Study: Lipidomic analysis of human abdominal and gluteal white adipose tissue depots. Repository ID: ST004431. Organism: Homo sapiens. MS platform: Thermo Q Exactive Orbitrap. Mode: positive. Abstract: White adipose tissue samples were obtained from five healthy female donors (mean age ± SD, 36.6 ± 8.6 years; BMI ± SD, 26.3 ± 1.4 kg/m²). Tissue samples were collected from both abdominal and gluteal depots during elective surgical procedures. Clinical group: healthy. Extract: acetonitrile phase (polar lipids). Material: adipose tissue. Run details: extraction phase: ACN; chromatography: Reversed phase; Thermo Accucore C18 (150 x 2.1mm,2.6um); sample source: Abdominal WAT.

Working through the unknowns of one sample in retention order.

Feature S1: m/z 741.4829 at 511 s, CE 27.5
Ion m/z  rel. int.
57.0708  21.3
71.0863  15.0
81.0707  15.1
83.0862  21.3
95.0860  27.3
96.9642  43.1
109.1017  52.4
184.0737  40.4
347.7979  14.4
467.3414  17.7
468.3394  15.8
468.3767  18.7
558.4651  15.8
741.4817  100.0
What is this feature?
Fragments with one fitting formula: 109.1017 C8H13+, 95.0860 C7H11+, 83.0862 C6H11+, 71.0863 C5H11+. Formula: undetermined. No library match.

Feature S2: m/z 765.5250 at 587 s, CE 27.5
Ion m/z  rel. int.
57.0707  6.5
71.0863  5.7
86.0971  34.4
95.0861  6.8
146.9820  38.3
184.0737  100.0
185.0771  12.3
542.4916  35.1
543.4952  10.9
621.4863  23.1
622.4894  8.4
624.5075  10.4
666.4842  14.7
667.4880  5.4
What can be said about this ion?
Ion formula probably C43H75NO8P+. Likely class: Glycerophospholipids. The selected precursor is its M+1 isotope peak. Estimated probability 0.72. The spectrum may be mixed.

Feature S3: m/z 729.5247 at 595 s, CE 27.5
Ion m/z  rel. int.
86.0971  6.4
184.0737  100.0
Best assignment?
Ion formula probably C38H76NNaO8P+. Likely class: Glycerophospholipids. The selected precursor is its M+1 isotope peak. Estimated probability 0.85. The spectrum may be mixed.

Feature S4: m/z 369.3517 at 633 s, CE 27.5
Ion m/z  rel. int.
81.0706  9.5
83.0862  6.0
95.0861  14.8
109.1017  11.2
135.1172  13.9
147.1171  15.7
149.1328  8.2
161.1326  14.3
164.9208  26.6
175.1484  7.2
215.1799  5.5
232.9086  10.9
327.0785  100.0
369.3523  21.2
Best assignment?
The ion is C27H45+. Possibly formed in the source. Much of the strong signal is not assigned to this ion.

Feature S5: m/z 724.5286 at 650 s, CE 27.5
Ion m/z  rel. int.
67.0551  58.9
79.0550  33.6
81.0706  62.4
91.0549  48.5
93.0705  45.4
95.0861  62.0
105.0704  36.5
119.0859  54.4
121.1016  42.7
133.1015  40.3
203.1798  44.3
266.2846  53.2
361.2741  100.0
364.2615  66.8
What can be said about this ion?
The ion is C41H75NO7P+. Likely class: Glycerophospholipids. Estimated probability 1.00.
Peak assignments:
- 364.2615 C22H36O4+•
- 266.2846 C18H36N+
- 203.1798 C15H23+
- 133.1015 C10H13+
- 121.1016 C9H13+
- 119.0859 C9H11+
- 105.0704 C8H9+
- 95.0861 C7H11+
- 93.0705 C7H9+
- 91.0549 C7H7+
- 81.0706 C6H9+
- 79.0550 C6H7+
- 67.0551 C5H7+

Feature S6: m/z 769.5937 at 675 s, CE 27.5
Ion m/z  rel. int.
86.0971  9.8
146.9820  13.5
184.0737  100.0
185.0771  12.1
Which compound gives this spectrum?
Probably PC O-36:4, C44H82NO7P, as [M+H]+. The selected precursor is its M+1 isotope peak. Estimated probability 0.88.

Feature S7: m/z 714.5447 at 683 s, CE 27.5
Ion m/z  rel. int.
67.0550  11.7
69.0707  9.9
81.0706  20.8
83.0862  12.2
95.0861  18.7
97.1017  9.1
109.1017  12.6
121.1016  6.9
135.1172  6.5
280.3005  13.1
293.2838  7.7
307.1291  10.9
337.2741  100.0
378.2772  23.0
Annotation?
The ion is C40H77NO7P+. Likely class: Glycerophospholipids. Estimated probability 0.98.
Peak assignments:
- 378.2772 C23H38O4+•
- 280.3005 C19H38N+
- 135.1172 C10H15+
- 121.1016 C9H13+
- 109.1017 C8H13+
- 97.1017 C7H13+
- 95.0861 C7H11+
- 83.0862 C6H11+
- 81.0706 C6H9+
- 69.0707 C5H9+
- 67.0550 C5H7+

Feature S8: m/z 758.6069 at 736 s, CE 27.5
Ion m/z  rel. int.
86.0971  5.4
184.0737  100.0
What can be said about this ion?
C43H85NO7P+; most likely C43H84NO7P as [M+H]+. No structure assigned. Likely class: Glycerophospholipids. Estimated probability 0.87. The spectrum may be mixed.
Peak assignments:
- 184.0737 C5H15NO4P+
- 86.0971 C5H12N+

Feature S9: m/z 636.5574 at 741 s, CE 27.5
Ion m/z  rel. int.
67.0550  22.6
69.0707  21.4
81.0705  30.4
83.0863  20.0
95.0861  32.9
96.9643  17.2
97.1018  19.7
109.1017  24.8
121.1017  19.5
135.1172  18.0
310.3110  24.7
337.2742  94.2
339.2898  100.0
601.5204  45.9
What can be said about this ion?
The ion is C39H74NO5+. Likely class: Glycerolipids. Estimated probability 1.00.
Peak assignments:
- 601.5204 C39H69O4+ (H2O + NH3 lost)
- 337.2742 C21H37O3+
- 310.3110 C20H40NO+
- 135.1172 C10H15+
- 121.1017 C9H13+
- 109.1017 C8H13+
- 97.1018 C7H13+
- 95.0861 C7H11+
- 83.0863 C6H11+
- 81.0705 C6H9+
- 69.0707 C5H9+
- 67.0550 C5H7+

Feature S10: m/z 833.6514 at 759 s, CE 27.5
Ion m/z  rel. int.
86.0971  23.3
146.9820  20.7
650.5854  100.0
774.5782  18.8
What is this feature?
The ion is C47H91N2NaO6P+.

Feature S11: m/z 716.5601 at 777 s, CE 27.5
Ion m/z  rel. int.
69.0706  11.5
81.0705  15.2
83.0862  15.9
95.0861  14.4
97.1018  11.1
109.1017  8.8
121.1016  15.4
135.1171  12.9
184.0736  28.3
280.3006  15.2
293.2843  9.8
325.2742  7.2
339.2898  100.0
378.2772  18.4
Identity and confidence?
The ion is C40H79NO7P+. Likely class: Glycerophospholipids. Estimated probability 1.00.
Peak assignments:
- 378.2772 C23H38O4+•
- 325.2742 C20H37O3+
- 293.2843 C20H37O+
- 280.3006 C19H38N+
- 184.0736 C5H15NO4P+
- 135.1171 C10H15+
- 121.1016 C9H13+
- 109.1017 C8H13+
- 97.1018 C7H13+
- 95.0861 C7H11+
- 83.0862 C6H11+
- 81.0705 C6H9+
- 69.0706 C5H9+

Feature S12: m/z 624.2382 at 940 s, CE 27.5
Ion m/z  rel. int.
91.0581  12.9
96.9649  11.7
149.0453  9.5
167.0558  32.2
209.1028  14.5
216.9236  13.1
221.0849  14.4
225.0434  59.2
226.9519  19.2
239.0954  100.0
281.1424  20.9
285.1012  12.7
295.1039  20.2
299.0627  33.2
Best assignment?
Likely siloxane background ion. Estimated probability 0.95.

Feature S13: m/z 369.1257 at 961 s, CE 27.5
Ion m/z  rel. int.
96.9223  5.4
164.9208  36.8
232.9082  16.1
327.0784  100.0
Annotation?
C21H22O4P+; most likely C21H21O4P as [M+H]+. No structure assigned. The spectrum may be mixed.

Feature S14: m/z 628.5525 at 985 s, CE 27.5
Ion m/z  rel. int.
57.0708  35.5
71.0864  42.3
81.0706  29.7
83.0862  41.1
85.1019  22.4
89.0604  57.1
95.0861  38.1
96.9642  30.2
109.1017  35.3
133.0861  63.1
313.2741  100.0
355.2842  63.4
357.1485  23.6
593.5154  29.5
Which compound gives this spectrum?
Ion formula probably C37H74NO6+.
Peak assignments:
- 593.5154 C37H69O5+ (H2O + NH3 lost)
- 313.2741 C19H37O3+
- 109.1017 C8H13+
- 95.0861 C7H11+
- 85.1019 C6H13+
- 83.0862 C6H11+
- 81.0706 C6H9+
- 71.0864 C5H11+
- 57.0708 C4H9+

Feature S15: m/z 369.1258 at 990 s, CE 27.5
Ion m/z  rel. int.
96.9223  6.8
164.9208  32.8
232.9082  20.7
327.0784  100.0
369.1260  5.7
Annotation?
C21H22O4P+; most likely C21H21O4P as [M+H]+. No structure assigned. The spectrum may be mixed.

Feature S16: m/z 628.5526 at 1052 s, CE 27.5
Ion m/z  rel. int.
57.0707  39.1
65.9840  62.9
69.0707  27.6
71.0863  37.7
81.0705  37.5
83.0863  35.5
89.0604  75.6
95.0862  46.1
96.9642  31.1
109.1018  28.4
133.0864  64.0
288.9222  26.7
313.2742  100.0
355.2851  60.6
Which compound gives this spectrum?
Ion formula probably C37H74NO6+.
Peak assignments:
- 355.2851 C21H39O4+
- 313.2742 C19H37O3+
- 109.1018 C8H13+
- 95.0862 C7H11+
- 83.0863 C6H11+
- 81.0705 C6H9+
- 71.0863 C5H11+
- 69.0707 C5H9+
- 57.0707 C4H9+

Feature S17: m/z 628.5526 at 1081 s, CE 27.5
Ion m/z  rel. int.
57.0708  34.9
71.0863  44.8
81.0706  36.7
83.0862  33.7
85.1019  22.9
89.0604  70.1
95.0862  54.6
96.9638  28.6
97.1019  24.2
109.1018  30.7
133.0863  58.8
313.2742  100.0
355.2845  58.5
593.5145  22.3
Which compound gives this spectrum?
Ion formula probably C37H74NO6+.
Peak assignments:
- 313.2742 C19H37O3+
- 109.1018 C8H13+
- 97.1019 C7H13+
- 95.0862 C7H11+
- 85.1019 C6H13+
- 83.0862 C6H11+
- 81.0706 C6H9+
- 71.0863 C5H11+
- 57.0708 C4H9+

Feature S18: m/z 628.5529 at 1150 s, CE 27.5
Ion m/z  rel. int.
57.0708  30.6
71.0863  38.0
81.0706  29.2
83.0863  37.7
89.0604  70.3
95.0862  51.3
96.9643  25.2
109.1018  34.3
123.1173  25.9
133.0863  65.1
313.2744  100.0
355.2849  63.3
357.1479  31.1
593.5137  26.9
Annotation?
Ion formula probably C37H74NO6+.
Peak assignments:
- 355.2849 C21H39O4+
- 313.2744 C19H37O3+
- 123.1173 C9H15+
- 109.1018 C8H13+
- 95.0862 C7H11+
- 83.0863 C6H11+
- 81.0706 C6H9+
- 71.0863 C5H11+
- 57.0708 C4H9+

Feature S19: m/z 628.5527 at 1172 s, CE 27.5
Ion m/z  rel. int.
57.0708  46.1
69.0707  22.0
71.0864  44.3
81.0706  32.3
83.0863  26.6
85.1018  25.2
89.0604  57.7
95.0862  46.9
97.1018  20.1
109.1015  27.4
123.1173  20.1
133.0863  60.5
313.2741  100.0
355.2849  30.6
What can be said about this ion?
Ion formula probably C37H74NO6+.
Peak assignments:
- 355.2849 C21H39O4+
- 313.2741 C19H37O3+
- 123.1173 C9H15+
- 109.1015 C8H13+
- 97.1018 C7H13+
- 95.0862 C7H11+
- 85.1018 C6H13+
- 83.0863 C6H11+
- 81.0706 C6H9+
- 71.0864 C5H11+
- 69.0707 C5H9+
- 57.0708 C4H9+

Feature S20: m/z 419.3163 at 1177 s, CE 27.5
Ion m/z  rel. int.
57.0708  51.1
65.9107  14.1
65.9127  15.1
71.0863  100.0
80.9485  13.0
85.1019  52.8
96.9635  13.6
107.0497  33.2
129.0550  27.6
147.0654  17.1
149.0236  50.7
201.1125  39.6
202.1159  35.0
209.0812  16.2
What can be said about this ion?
C26H43O4+; most likely C26H42O4 as [M+H]+. No structure assigned. Likely class: Benzene and substituted derivatives. Estimated probability 0.86.
Chance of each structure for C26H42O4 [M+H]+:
- Maxacalcitol, C=C1C(=CC=C2CCCC3(C)C2CCC3C(C)OCCC(C)(C)O)CC(O)CC1O 0.26
- Diisononyl phthalate, CC(C)CCCCCCOC(=O)c1ccccc1C(=O)OCCCCCCC(C)C 0.12
- Octyl decyl phthalate, CCCCCCCCCCOC(=O)c1ccccc1C(=O)OCCCCCCCC 0.07
- bis(4,5-dimethylheptyl) benzene-1,2-dicarboxylate, CCC(C)C(C)CCCOC(=O)c1ccccc1C(=O)OCCCC(C)C(C)CC 0.06
- bis(4,6-dimethylheptyl) benzene-1,2-dicarboxylate, CC(C)CC(C)CCCOC(=O)c1ccccc1C(=O)OCCCC(C)CC(C)C 0.05
- not listed 0.44
Peak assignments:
- 209.0812 C11H13O4+
- 201.1125 C10H17O4+
- 149.0236 C8H5O3+
- 147.0654 C6H11O4+
- 129.0550 C6H9O3+
- 107.0497 C7H7O+
- 85.1019 C6H13+
- 71.0863 C5H11+
- 57.0708 C4H9+

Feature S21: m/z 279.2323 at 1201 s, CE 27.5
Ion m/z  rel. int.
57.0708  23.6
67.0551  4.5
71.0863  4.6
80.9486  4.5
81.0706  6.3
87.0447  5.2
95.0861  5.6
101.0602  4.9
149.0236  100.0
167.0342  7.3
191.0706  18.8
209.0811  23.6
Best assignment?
The ion is C18H31O2+. This ion alone may not settle the call. Much of the strong signal is not assigned to this ion. The spectrum may be mixed.

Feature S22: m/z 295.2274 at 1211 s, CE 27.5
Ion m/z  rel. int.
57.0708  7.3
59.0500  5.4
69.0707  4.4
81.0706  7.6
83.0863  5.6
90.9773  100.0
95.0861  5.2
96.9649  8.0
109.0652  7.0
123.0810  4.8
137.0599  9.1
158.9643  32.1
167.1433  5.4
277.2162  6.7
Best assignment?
C18H31O3+; most likely C18H30O3 as [M+H]+. No structure assigned. Much of the strong signal is not assigned to this ion. The spectrum may be mixed.

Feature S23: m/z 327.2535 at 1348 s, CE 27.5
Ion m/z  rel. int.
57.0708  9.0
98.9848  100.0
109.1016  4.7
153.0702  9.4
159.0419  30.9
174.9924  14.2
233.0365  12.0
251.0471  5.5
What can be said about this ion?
The ion is C19H35O4+. Possibly formed in the source. The spectrum may be mixed.

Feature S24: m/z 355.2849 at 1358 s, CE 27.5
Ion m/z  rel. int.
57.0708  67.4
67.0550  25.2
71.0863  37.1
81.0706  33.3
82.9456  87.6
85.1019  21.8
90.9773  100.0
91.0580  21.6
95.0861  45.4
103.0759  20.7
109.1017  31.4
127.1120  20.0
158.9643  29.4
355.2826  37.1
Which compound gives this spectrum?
The ion is C21H39O4+. Possibly formed in the source. Estimated probability 0.98. The spectrum may be mixed.
Peak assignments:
- 355.2826 precursor
- 127.1120 C8H15O+
- 109.1017 C8H13+
- 103.0759 C5H11O2+
- 95.0861 C7H11+
- 85.1019 C6H13+
- 81.0706 C6H9+
- 71.0863 C5H11+
- 67.0550 C5H7+
- 57.0708 C4H9+

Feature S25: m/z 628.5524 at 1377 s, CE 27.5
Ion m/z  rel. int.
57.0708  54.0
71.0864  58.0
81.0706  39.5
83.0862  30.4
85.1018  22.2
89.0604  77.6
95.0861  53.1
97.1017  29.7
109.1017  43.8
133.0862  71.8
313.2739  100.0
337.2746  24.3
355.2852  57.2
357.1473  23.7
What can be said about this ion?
The ion is C37H74NO6+. Likely class: Glycerolipids. Estimated probability 0.95.
Peak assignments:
- 355.2852 C21H39O4+
- 337.2746 C21H37O3+
- 109.1017 C8H13+
- 97.1017 C7H13+
- 95.0861 C7H11+
- 85.1018 C6H13+
- 83.0862 C6H11+
- 81.0706 C6H9+
- 71.0864 C5H11+
- 57.0708 C4H9+

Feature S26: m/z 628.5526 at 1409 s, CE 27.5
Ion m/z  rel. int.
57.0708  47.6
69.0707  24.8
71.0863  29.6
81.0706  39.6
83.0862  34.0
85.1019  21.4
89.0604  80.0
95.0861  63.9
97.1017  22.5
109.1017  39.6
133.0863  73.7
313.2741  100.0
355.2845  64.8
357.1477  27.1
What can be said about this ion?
Ion formula probably C37H74NO6+.
Peak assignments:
- 313.2741 C19H37O3+
- 109.1017 C8H13+
- 97.1017 C7H13+
- 95.0861 C7H11+
- 85.1019 C6H13+
- 83.0862 C6H11+
- 81.0706 C6H9+
- 71.0863 C5H11+
- 69.0707 C5H9+
- 57.0708 C4H9+

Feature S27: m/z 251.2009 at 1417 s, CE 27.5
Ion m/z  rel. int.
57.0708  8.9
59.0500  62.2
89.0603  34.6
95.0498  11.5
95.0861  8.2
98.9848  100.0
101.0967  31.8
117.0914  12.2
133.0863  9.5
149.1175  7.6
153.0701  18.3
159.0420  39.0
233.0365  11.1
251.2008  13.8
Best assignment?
C16H27O2+; most likely C16H26O2 as [M+H]+. No structure assigned. The spectrum may be mixed.

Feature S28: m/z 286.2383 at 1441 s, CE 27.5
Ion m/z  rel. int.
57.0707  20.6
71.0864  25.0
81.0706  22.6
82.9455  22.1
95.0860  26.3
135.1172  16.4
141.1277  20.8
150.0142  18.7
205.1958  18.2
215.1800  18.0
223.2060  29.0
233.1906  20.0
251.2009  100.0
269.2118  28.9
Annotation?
Ion formula probably C16H32NO3+. Estimated probability 0.89.
Peak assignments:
- 269.2118 C16H29O3+ (NH3 lost)
- 251.2009 C16H27O2+ (H2O + NH3 lost)
- 233.1906 C16H25O+ (2 H2O + NH3 lost)
- 223.2060 C15H27O+ (CH5NO2 lost)
- 215.1800 C16H23+ (H9NO3 lost)
- 205.1958 C15H25+ (CH7NO3 lost)
- 141.1277 C9H17O+
- 135.1172 C10H15+
- 95.0860 C7H11+
- 81.0706 C6H9+
- 71.0864 C5H11+
- 57.0707 C4H9+

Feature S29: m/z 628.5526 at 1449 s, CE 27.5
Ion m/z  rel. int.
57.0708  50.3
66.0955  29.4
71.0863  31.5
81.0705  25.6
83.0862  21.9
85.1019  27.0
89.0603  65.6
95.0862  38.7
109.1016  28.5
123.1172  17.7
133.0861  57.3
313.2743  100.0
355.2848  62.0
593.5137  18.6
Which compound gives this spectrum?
Ion formula probably C37H74NO6+.
Peak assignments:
- 355.2848 C21H39O4+
- 313.2743 C19H37O3+
- 123.1172 C9H15+
- 109.1016 C8H13+
- 95.0862 C7H11+
- 85.1019 C6H13+
- 83.0862 C6H11+
- 81.0705 C6H9+
- 71.0863 C5H11+
- 57.0708 C4H9+
